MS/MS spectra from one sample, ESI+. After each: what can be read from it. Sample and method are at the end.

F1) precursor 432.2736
(99.079 97),
(140.075 89),
(151.151 78),
(159.116 93) [C12H15+],
(262.109 171),
(317.180 80),
(318.168 964) [C18H24NO4+],
(336.174 76),
(417.271 82),
(432.274 1000) [C25H38NO5+ precursor]
Ion formula probably C25H38NO5+. Eluted at 5.2 min.

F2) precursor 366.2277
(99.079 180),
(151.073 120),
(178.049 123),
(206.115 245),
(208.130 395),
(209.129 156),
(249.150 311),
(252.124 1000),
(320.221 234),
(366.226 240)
Ion formula probably C20H32NO5+. Eluted at 5.4 min.

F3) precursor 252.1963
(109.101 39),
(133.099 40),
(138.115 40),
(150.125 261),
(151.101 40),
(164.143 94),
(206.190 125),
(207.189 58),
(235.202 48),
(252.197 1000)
Losses from the precursor: CH2O2 to 206.190. Fragments with one fitting formula: 164.143 C11H18N+, 109.101 C8H13+. Formula: undetermined. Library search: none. Eluted at 5.8 min.

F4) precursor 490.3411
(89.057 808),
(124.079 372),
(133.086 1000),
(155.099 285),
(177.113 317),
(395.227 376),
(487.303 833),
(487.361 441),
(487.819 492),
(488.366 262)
Fragments with one fitting formula: 133.086 C6H13O3+. Formula: undetermined. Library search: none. Eluted at 6.3 min.

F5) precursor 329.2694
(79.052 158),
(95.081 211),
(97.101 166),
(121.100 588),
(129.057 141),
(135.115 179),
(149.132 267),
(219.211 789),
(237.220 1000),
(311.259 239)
Composition C19H37O4+; not identified further. This scan alone may not settle the call. Eluted at 6.6 min.

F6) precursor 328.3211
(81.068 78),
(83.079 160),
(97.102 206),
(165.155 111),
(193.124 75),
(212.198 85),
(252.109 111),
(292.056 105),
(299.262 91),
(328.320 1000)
Ion formula probably C20H42NO2+. Eluted at 7.7 min.
